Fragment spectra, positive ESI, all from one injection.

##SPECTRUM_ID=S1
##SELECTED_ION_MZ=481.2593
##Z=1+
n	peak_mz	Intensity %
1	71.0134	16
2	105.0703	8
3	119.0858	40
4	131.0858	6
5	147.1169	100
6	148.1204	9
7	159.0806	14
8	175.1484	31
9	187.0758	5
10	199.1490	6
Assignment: Small ions: 147.1169 C11H15+, 131.0858 C10H11+, 119.0858 C9H11+, 105.0703 C8H9+, 71.0134 C3H3O2+. Elutes at 6.3 min.

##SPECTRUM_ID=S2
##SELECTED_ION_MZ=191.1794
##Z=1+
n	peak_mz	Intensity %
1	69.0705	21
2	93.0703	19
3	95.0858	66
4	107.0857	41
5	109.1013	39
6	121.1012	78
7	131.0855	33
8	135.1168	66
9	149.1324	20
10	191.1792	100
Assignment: Small ions: 149.1324 C11H17+, 135.1168 C10H15+, 109.1013 C8H13+, 107.0857 C8H11+, 95.0858 C7H11+, 93.0703 C7H9+, 69.0705 C5H9+. Elutes at 6.3 min.

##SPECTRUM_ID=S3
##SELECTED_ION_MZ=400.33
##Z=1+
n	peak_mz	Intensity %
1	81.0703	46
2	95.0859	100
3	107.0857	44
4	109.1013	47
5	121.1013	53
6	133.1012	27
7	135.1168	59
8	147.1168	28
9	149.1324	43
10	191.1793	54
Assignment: Best ion formula, uncertain: C27H43O2+. What was isolated is the M+1 isotope of that ion. (p = 0.78). Elutes at 6.3 min.

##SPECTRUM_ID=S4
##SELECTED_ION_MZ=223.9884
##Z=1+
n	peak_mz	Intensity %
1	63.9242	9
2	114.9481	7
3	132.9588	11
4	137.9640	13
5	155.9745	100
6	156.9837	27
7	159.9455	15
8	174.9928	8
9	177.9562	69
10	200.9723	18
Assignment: Likely inorganic or metal-containing ion. (p = 0.80). Elutes at 6.3 min.

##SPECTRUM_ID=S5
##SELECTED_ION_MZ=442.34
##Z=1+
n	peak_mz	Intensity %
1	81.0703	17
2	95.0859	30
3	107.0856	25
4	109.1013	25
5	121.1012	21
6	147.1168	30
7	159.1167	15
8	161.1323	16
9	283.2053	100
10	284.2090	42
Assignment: Ion C29H45O3+, likely [M+H]+ of C29H44O3; structure open. What was isolated is the M+1 isotope of that ion. (p = 0.72). Elutes at 6.3 min.

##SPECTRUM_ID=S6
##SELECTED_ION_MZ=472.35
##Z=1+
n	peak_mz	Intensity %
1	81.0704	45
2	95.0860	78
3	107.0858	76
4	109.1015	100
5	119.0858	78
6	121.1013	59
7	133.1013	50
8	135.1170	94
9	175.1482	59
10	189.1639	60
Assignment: Ion C30H47O4+, likely [M+H]+ of C30H46O4; structure open. What was isolated is the M+1 isotope of that ion. (p = 0.74). Elutes at 6.4 min.

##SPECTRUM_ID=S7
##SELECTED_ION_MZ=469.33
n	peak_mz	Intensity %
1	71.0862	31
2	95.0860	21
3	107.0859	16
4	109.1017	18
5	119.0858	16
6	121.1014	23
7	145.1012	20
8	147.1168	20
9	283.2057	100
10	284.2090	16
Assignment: Small ions: 147.1168 C11H15+, 145.1012 C11H13+, 119.0858 C9H11+, 109.1017 C8H13+, 107.0859 C8H11+, 95.0860 C7H11+, 71.0862 C5H11+. Elutes at 6.4 min.

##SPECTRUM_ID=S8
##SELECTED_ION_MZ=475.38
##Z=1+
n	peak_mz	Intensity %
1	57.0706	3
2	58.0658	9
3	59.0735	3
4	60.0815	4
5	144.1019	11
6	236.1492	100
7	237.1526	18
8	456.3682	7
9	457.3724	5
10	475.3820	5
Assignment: Small ions: 144.1019 C7H14NO2+, 58.0658 C3H8N+. Elutes at 6.4 min.

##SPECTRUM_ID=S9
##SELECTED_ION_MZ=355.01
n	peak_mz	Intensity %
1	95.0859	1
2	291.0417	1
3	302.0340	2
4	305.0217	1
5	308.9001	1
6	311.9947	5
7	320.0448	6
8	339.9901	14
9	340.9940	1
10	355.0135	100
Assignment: Small ions: 95.0859 C7H11+. Elutes at 6.5 min.

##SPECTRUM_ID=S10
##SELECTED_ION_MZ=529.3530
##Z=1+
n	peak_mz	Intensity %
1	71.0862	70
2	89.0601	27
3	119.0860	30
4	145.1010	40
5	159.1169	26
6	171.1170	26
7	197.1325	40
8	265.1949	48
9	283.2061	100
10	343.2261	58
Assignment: Small ions: 171.1170 C13H15+, 159.1169 C12H15+, 145.1010 C11H13+, 119.0860 C9H11+, 89.0601 C4H9O2+, 71.0862 C5H11+. Possible markers: 89.0601 (polyethylene glycol unit). Elutes at 6.5 min.

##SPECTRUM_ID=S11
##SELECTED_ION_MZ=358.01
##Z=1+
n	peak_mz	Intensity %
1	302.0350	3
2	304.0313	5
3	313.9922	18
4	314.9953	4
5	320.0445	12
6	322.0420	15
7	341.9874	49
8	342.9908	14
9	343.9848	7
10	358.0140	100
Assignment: Likely inorganic or metal-containing ion. A better scan would help confirm this. (p = 0.78). Elutes at 6.5 min.

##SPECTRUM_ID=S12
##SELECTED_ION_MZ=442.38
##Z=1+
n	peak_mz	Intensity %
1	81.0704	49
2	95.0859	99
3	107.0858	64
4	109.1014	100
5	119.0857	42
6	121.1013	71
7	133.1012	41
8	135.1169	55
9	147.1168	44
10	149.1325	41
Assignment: Small ions: 149.1325 C11H17+, 147.1168 C11H15+, 135.1169 C10H15+, 133.1012 C10H13+, 119.0857 C9H11+, 109.1014 C8H13+, 107.0858 C8H11+, 95.0859 C7H11+, 81.0704 C6H9+. Elutes at 6.5 min.

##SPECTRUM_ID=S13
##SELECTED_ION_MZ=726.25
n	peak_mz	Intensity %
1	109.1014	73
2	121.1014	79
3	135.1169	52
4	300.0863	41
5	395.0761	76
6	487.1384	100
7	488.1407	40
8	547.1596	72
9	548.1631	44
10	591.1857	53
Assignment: Small ions: 135.1169 C10H15+, 109.1014 C8H13+. Elutes at 6.5 min.

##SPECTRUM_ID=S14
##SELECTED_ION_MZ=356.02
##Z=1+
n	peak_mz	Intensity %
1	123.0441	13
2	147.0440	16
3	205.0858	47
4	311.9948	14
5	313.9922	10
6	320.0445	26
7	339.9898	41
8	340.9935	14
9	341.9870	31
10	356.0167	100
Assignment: Small ions: 123.0441 C7H7O2+. Elutes at 6.5 min.

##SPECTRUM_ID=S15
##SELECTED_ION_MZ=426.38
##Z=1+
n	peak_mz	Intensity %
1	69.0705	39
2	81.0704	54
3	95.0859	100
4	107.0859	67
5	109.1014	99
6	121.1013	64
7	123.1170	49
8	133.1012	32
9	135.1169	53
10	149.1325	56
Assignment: Best ion formula, uncertain: C30H49O+. What was isolated is the M+1 isotope of that ion. (p = 0.82). Elutes at 6.5 min.

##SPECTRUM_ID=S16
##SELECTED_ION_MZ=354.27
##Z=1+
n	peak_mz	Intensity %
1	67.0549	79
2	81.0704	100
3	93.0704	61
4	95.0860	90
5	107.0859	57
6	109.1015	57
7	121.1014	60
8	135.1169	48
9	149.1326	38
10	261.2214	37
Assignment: Small ions: 149.1326 C11H17+, 135.1169 C10H15+, 109.1015 C8H13+, 107.0859 C8H11+, 95.0860 C7H11+, 93.0704 C7H9+, 81.0704 C6H9+, 67.0549 C5H7+. Elutes at 6.6 min.

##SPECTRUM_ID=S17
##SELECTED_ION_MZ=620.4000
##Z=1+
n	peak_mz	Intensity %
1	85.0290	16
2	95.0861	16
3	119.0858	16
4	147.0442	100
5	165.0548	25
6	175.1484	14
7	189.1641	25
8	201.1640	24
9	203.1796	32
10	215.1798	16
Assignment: Small ions: 119.0858 C9H11+, 95.0861 C7H11+, 85.0290 C4H5O2+. Elutes at 6.6 min.

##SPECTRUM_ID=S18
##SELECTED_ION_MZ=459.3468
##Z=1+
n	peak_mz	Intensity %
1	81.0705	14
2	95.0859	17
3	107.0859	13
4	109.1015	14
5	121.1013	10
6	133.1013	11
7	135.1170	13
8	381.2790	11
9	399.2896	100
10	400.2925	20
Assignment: Small ions: 135.1170 C10H15+, 133.1013 C10H13+, 109.1015 C8H13+, 107.0859 C8H11+, 95.0859 C7H11+, 81.0705 C6H9+. Elutes at 6.6 min.

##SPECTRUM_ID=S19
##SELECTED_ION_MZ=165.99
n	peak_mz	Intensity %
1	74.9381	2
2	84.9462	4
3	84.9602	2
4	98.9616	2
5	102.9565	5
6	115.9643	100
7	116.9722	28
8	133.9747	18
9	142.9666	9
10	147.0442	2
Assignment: Likely inorganic or metal-containing ion. (p = 0.80). Elutes at 6.6 min.

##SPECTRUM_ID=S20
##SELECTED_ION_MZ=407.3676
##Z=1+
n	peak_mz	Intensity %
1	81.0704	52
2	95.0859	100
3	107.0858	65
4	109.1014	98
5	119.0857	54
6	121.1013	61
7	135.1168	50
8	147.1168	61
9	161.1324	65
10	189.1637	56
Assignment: Small ions: 161.1324 C12H17+, 147.1168 C11H15+, 135.1168 C10H15+, 119.0857 C9H11+, 109.1014 C8H13+, 107.0858 C8H11+, 95.0859 C7H11+, 81.0704 C6H9+. Elutes at 6.6 min.

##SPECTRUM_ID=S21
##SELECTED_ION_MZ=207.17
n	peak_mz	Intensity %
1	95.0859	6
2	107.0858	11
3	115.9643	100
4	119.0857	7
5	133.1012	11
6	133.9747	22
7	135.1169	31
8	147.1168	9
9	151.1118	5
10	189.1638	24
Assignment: Unassigned. Elutes at 6.6 min.

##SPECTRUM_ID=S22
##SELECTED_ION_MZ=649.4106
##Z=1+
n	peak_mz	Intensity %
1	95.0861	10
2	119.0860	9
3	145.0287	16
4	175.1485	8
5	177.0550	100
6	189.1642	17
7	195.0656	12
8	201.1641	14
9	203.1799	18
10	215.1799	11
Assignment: Small ions: 119.0860 C9H11+, 95.0861 C7H11+. Elutes at 6.7 min.

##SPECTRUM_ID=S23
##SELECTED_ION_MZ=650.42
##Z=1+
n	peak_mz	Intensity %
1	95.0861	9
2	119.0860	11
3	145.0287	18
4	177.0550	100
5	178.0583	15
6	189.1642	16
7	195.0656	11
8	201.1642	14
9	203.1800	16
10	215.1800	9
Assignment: Small ions: 119.0860 C9H11+, 95.0861 C7H11+. Elutes at 6.7 min.

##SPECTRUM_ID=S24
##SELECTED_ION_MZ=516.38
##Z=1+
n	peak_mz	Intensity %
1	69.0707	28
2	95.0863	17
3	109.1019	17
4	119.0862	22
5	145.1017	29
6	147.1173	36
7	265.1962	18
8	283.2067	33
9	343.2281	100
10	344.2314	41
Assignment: Small ions: 147.1173 C11H15+, 145.1017 C11H13+, 119.0862 C9H11+, 109.1019 C8H13+, 95.0863 C7H11+. Elutes at 6.7 min.

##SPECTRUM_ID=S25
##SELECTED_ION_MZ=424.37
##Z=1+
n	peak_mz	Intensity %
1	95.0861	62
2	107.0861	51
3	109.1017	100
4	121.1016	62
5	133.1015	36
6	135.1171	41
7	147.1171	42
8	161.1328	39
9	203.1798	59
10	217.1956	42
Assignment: Small ions: 161.1328 C12H17+, 147.1171 C11H15+, 135.1171 C10H15+, 133.1015 C10H13+, 109.1017 C8H13+, 107.0861 C8H11+, 95.0861 C7H11+. Elutes at 6.7 min.

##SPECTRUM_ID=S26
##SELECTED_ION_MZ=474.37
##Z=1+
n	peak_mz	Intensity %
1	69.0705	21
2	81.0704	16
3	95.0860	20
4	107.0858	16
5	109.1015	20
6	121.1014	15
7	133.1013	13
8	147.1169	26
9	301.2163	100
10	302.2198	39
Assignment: Small ions: 147.1169 C11H15+, 133.1013 C10H13+, 109.1015 C8H13+, 107.0858 C8H11+, 95.0860 C7H11+, 81.0704 C6H9+, 69.0705 C5H9+. Elutes at 6.7 min.

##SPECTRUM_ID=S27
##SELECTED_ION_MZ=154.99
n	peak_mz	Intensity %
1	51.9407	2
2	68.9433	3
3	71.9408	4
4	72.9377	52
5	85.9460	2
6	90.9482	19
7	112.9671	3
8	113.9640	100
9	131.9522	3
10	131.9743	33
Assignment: Likely inorganic or metal-containing ion. (p = 0.80). Elutes at 6.7 min.

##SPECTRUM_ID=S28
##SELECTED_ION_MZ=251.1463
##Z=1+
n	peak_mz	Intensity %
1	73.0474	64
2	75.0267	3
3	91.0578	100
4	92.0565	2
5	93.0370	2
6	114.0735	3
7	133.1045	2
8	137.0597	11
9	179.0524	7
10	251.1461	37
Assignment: Likely metal adduct ion. (p = 0.86). Elutes at 6.7 min.

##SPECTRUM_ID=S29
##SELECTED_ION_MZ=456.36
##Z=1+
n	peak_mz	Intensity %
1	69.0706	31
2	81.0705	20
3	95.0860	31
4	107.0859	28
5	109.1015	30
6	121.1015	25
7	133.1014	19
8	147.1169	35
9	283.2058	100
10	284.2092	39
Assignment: Small ions: 147.1169 C11H15+, 133.1014 C10H13+, 109.1015 C8H13+, 107.0859 C8H11+, 95.0860 C7H11+, 81.0705 C6H9+, 69.0706 C5H9+. Elutes at 6.7 min.

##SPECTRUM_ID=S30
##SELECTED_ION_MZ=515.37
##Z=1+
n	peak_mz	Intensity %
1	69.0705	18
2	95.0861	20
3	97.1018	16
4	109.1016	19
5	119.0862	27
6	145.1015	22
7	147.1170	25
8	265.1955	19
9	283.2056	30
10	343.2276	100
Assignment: Small ions: 147.1170 C11H15+, 145.1015 C11H13+, 119.0862 C9H11+, 109.1016 C8H13+, 97.1018 C7H13+, 95.0861 C7H11+, 69.0705 C5H9+. Elutes at 6.7 min.

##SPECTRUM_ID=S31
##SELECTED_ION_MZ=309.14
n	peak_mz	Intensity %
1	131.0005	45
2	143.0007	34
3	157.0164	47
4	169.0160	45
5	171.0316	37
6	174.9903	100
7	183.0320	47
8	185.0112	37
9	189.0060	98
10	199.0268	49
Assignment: Likely nickel adduct ion: NiC13H31O2S+. (p = 0.58). Elutes at 6.7 min.

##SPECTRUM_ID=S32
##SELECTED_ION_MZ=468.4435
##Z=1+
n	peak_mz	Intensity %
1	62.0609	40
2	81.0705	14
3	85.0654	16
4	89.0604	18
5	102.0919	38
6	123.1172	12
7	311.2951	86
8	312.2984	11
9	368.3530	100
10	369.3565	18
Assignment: Small ions: 123.1172 C9H15+, 102.0919 C5H12NO+, 89.0604 C4H9O2+, 85.0654 C5H9O+, 81.0705 C6H9+, 62.0609 C2H8NO+. Possible markers: 89.0604 (polyethylene glycol unit). Elutes at 6.7 min.

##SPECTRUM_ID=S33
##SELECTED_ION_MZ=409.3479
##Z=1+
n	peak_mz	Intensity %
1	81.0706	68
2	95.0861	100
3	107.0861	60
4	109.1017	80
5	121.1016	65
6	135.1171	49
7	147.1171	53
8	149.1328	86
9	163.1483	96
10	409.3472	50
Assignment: Small ions: 163.1483 C12H19+, 149.1328 C11H17+, 147.1171 C11H15+, 135.1171 C10H15+, 109.1017 C8H13+, 107.0861 C8H11+, 95.0861 C7H11+, 81.0706 C6H9+. Elutes at 6.7 min.

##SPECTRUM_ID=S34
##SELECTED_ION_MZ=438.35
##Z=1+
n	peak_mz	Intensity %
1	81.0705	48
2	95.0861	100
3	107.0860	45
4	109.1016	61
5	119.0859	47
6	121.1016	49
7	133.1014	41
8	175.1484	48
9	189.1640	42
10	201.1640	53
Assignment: Small ions: 133.1014 C10H13+, 119.0859 C9H11+, 109.1016 C8H13+, 107.0860 C8H11+, 95.0861 C7H11+, 81.0705 C6H9+. Elutes at 6.7 min.

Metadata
Source: Euphorbiaceae
MS platform: Q-Exactive Plus
Preparation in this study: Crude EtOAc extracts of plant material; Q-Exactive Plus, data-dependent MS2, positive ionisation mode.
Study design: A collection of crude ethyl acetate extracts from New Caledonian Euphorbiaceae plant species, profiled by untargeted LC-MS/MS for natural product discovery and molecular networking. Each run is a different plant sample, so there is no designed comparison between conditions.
Method: Q-Exactive Plus, ddMS2, positive mode
Extract: ethyl acetate
Material: plant crude extract
Setting: New Caledonia
Data set: New Caledonian Euphorbiaceae part1
Repository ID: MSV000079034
